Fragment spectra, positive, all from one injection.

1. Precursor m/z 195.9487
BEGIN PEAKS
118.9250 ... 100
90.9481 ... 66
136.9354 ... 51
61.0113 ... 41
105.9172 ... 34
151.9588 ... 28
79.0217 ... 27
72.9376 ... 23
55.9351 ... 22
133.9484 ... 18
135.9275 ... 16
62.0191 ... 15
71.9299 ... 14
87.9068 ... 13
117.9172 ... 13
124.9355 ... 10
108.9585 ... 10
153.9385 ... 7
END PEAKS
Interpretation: Likely inorganic or metal-containing ion. (p = 0.80). tR 65 s.

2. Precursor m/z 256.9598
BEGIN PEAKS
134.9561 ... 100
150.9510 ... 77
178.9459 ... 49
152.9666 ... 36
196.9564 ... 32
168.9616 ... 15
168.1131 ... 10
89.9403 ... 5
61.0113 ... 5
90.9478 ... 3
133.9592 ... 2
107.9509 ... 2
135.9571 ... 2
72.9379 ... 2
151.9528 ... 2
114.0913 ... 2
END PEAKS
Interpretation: Likely inorganic or metal-containing ion. (p = 0.80). tR 64 s.

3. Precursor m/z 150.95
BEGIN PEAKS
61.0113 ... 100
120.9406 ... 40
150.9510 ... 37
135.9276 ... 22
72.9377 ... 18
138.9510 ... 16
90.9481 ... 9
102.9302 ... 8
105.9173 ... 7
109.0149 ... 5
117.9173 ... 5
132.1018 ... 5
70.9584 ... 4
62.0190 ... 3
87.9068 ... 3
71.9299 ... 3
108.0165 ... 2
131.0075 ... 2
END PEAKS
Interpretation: Likely inorganic or metal-containing ion. (p = 0.80). tR 62 s.

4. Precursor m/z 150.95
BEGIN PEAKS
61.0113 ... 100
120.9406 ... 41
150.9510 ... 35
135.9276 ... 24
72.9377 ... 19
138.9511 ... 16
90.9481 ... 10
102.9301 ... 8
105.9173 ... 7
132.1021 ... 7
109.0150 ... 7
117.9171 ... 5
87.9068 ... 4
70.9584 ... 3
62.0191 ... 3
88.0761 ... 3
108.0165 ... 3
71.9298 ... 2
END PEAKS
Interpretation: Likely inorganic or metal-containing ion. (p = 0.80). tR 66 s.

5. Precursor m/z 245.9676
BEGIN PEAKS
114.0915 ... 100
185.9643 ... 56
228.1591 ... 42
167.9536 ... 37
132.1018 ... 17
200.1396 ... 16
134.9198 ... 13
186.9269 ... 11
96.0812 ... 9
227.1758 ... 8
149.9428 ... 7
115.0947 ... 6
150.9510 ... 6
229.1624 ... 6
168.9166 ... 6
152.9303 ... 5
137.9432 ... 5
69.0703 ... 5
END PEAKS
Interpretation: Likely inorganic or metal-containing ion. This scan alone may not settle the call. (p = 0.78). tR 62 s.

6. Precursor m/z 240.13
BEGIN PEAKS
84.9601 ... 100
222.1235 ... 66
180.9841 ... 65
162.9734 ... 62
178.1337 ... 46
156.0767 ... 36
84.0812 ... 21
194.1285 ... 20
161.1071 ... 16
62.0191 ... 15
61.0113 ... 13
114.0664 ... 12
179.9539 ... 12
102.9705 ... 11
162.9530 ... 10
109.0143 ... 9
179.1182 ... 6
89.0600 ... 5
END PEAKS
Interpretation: Formula: undetermined. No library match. tR 65 s.

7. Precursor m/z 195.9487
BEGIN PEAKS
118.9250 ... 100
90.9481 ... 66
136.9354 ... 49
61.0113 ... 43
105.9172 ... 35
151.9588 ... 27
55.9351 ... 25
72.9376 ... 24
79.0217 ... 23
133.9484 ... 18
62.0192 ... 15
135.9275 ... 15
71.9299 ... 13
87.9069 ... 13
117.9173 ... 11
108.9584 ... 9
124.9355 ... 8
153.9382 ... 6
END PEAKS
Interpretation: Likely inorganic or metal-containing ion. (p = 0.80). tR 62 s.

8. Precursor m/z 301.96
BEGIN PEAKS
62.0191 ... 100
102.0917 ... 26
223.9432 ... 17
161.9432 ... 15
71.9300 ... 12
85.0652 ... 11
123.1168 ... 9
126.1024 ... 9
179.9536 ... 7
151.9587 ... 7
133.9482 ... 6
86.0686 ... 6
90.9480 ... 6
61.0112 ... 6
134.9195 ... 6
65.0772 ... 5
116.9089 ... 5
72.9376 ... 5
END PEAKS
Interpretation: Likely inorganic or metal-containing ion. (p = 0.80). tR 65 s.

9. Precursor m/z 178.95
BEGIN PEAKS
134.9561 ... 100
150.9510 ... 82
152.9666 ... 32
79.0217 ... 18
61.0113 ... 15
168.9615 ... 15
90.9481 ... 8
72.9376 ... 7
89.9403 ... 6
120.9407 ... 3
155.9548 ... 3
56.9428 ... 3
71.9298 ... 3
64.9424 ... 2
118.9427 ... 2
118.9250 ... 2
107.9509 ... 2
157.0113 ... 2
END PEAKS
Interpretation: Likely inorganic or metal-containing ion. (p = 0.80). tR 64 s.

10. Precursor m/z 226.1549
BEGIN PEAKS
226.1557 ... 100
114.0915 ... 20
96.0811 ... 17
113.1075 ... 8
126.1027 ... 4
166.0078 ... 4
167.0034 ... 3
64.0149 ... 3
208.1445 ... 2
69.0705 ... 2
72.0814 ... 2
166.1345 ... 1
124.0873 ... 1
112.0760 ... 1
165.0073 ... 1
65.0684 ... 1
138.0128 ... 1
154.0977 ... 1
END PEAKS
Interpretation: Low-mass fragments fit 113.1075 C6H13N2+, 112.0760 C6H10NO+, 96.0811 C6H10N+, 72.0814 C4H10N+, 69.0705 C5H9+. Formula: undetermined. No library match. tR 64 s.

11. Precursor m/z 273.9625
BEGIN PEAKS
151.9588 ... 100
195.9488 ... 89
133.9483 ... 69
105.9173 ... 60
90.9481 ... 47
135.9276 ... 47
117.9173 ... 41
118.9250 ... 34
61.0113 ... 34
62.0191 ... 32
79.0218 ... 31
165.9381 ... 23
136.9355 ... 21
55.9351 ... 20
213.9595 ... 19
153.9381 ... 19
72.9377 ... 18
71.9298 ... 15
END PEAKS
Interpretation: Likely inorganic or metal-containing ion. (p = 0.80). tR 65 s.

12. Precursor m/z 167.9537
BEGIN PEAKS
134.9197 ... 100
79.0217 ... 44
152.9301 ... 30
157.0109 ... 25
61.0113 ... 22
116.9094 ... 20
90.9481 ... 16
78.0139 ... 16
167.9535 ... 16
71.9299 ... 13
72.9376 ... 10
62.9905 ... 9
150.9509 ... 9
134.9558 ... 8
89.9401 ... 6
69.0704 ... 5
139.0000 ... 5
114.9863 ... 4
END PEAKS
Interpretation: Probably not a sample metabolite as such: iron adduct ion, FeC2H8O3S+. (p = 0.97). tR 63 s.

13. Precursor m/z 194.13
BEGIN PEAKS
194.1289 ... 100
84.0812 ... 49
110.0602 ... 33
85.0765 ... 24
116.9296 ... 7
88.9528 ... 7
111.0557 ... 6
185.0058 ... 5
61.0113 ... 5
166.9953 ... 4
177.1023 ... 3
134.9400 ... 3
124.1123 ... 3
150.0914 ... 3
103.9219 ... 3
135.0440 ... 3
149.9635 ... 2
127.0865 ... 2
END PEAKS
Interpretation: Low-mass fragments fit 124.1123 C8H14N+, 111.0557 C5H7N2O+, 85.0765 C4H9N2+, 84.0812 C5H10N+. Formula: undetermined. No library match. tR 64 s.

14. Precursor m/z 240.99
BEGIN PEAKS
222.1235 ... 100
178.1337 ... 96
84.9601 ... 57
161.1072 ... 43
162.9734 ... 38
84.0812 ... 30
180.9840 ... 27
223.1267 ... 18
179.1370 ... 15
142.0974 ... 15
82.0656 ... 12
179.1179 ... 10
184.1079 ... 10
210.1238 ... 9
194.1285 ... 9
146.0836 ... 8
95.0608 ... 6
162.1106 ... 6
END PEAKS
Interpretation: Likely inorganic or metal-containing ion. This scan alone may not settle the call. (p = 0.78). tR 62 s.

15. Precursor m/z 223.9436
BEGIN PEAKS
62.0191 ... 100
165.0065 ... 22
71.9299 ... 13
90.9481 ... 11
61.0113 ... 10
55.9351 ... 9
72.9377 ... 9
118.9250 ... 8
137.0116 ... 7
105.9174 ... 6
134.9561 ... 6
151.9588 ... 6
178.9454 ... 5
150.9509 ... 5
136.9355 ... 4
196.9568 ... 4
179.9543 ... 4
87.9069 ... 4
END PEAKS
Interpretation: Likely inorganic or metal-containing ion. (p = 0.80). tR 65 s.

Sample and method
Organism: Euphorbiaceae
Acquired on: Q-Exactive Plus
Study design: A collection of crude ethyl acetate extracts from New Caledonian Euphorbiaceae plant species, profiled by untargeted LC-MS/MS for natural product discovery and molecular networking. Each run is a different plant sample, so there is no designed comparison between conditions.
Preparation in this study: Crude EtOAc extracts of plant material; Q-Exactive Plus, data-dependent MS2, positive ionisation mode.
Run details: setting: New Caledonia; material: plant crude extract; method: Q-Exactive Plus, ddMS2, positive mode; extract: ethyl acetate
Dataset: New Caledonian Euphorbiaceae part1
Keywords: euphorbiaceae, new-caledonia
Accession: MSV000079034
